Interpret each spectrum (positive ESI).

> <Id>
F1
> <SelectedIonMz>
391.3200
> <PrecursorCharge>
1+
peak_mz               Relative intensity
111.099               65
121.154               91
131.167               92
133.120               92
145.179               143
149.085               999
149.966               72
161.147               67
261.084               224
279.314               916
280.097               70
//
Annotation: Composition C25H43O3+; not identified further. A better scan would help confirm this. Much of the strong signal is not assigned to this ion. Retention time: 3896 s.

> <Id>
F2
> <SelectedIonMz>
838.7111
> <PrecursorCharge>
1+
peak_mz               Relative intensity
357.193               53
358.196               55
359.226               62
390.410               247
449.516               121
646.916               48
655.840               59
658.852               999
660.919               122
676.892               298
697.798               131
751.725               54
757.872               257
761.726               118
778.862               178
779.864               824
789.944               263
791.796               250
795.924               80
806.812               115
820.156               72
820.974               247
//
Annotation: Composition C50H96NO8+; not identified further. A better scan would help confirm this. Much of the strong signal is not assigned to this ion. Retention time: 3921 s.

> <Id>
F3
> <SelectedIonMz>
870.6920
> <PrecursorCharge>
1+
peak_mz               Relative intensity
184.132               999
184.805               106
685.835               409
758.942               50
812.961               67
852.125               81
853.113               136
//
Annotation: Tentative composition C50H97NO8P+. Retention time: 3932 s.

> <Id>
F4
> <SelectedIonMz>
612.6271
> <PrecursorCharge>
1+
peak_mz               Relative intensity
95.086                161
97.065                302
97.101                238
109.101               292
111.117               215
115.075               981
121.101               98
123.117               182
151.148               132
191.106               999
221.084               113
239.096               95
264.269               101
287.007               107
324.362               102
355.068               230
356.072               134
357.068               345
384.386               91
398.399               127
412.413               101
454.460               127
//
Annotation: Fragments with one fitting formula: 151.148 C11H19+, 123.117 C9H15+, 121.101 C9H13+, 111.117 C8H15+, 109.101 C8H13+, 97.101 C7H13+, 95.086 C7H11+. Retention time: 3929 s.

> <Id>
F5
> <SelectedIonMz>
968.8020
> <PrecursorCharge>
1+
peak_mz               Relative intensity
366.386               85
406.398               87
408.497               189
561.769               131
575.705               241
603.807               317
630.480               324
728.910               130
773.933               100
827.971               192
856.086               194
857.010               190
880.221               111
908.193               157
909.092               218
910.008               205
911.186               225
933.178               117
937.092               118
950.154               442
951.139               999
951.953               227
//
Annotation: Tentative composition C57H111NO8P+. A better scan would help confirm this. Much of the strong signal is not assigned to this ion. Retention time: 3914 s.

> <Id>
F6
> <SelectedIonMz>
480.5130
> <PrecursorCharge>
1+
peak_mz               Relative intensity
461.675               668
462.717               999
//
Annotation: Tentative composition C32H66NO+. A better scan would help confirm this. Retention time: 3893 s.

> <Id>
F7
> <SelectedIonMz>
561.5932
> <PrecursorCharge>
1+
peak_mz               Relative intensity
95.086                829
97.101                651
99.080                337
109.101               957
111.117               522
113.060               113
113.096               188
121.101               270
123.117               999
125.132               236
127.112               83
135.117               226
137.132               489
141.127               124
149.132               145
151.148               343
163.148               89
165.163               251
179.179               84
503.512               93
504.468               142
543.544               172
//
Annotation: Fragments with one fitting formula: 165.163 C12H21+, 163.148 C12H19+, 151.148 C11H19+, 149.132 C11H17+, 137.132 C10H17+, 135.117 C10H15+, 125.132 C9H17+, 123.117 C9H15+, 121.101 C9H13+, 111.117 C8H15+, 109.101 C8H13+, 97.101 C7H13+, 95.086 C7H11+. Ranked ion formulas (unconfirmed): C39H77O+ (87% of fragment height). Retention time: 3930 s.

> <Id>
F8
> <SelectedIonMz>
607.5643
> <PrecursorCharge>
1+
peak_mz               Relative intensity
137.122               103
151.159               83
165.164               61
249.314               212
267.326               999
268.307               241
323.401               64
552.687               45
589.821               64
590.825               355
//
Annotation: Composition C39H75O4+; not identified further. A better scan would help confirm this. Retention time: 3938 s.

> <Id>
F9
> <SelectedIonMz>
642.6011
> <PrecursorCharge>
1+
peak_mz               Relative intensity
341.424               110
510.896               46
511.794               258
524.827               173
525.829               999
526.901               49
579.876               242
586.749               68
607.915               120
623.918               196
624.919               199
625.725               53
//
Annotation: Tentative composition C39H80NO5+. Much of the strong signal is not assigned to this ion. Retention time: 3934 s.

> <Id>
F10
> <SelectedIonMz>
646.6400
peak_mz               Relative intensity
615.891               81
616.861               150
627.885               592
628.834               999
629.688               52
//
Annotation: Likely inorganic or metal-containing ion. A better scan would help confirm this. (p = 0.78). Retention time: 3911 s.

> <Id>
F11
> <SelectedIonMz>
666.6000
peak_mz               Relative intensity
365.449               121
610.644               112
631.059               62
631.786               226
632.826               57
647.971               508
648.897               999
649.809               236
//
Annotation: Tentative composition C41H80NO5+. A better scan would help confirm this. Retention time: 3890 s.

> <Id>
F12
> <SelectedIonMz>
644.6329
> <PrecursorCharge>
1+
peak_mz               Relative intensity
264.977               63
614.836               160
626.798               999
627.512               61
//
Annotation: Composition C43H82NO2+; not identified further. A better scan would help confirm this. Much of the strong signal is not assigned to this ion. Retention time: 3905 s.

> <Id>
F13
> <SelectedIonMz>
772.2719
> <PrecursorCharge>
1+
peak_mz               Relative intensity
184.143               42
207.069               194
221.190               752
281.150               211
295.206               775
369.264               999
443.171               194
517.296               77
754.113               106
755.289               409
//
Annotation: Likely siloxane background ion. A better scan would help confirm this. (p = 0.93). Retention time: 3931 s.

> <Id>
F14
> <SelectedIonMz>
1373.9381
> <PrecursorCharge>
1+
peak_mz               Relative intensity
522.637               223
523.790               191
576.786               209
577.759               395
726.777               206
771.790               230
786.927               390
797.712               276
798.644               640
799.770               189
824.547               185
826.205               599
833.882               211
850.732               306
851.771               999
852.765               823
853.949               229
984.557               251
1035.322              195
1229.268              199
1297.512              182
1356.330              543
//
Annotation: Tentative composition C75H139O17P2+. This ion alone may not settle the call. Much of the strong signal is not assigned to this ion. Retention time: 3892 s.

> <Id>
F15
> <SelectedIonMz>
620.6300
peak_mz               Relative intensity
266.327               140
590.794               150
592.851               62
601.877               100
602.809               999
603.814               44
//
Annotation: Likely inorganic or metal-containing ion. A better scan would help confirm this. (p = 0.78). Retention time: 3910 s.

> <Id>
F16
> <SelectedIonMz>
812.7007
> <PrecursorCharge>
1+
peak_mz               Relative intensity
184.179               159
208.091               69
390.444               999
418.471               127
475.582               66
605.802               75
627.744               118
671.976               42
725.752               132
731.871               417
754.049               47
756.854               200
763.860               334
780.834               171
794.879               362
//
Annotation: Tentative composition C48H94NO8+. A better scan would help confirm this. Much of the strong signal is not assigned to this ion. Retention time: 3912 s.

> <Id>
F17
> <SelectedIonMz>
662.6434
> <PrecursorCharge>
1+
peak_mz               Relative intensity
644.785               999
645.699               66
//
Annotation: Composition C43H84NO3+; not identified further. A better scan would help confirm this. Much of the strong signal is not assigned to this ion. Retention time: 3905 s.

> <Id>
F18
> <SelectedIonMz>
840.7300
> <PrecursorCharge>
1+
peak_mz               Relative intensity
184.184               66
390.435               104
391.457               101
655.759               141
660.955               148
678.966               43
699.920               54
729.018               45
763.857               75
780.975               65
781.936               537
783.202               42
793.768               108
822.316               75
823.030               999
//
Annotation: Tentative composition C50H98NO8+. A better scan would help confirm this. Much of the strong signal is not assigned to this ion. Retention time: 3936 s.

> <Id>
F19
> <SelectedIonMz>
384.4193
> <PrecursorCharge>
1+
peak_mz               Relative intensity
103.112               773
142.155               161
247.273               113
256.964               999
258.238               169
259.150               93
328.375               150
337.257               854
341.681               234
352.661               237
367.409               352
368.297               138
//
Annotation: Composition C25H54NO+; not identified further. A better scan would help confirm this. Much of the strong signal is not assigned to this ion. Retention time: 3892 s.

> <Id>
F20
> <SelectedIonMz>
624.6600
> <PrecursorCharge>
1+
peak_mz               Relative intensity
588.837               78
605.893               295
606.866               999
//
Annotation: Likely inorganic or metal-containing ion. A better scan would help confirm this. (p = 0.78). Retention time: 3920 s.

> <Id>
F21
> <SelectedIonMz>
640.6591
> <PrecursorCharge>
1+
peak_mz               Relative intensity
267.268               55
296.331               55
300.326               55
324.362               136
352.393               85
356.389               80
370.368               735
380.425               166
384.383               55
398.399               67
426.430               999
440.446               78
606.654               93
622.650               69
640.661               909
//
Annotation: Tentative composition C41H86NO3+. (p = 0.81). Retention time: 3917 s.
Peaks:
267.268 C18H35O+
296.331 C20H42N+
300.326 C19H42NO+
324.362 C22H46N+
352.393 C24H50N+
356.389 C23H50NO+
370.368 C23H48NO2+
380.425 C26H54N+
384.383 C24H50NO2+
398.399 C25H52NO2+
426.430 C27H56NO2+
440.446 C28H58NO2+
622.650 C41H84NO2+ (loss of H2O)
640.661 C41H86NO3+ precursor

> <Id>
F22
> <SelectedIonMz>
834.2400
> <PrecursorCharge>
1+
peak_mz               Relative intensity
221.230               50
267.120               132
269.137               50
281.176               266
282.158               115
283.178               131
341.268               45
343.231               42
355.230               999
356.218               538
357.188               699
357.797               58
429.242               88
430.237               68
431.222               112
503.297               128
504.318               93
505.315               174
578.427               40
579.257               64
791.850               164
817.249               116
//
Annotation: Likely siloxane background ion. A better scan would help confirm this. (p = 0.93). Retention time: 3924 s.

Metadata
Source: Homo sapiens
Mass spectrometer: LTQ Orbitrap Velos
Sample: treatment: mock infection; material: primary human airway epithelial cells; time: 48 h; method: lipidomics LC-MS/MS positive mode, HSS T3 column, LTQ Orbitrap Velos
Data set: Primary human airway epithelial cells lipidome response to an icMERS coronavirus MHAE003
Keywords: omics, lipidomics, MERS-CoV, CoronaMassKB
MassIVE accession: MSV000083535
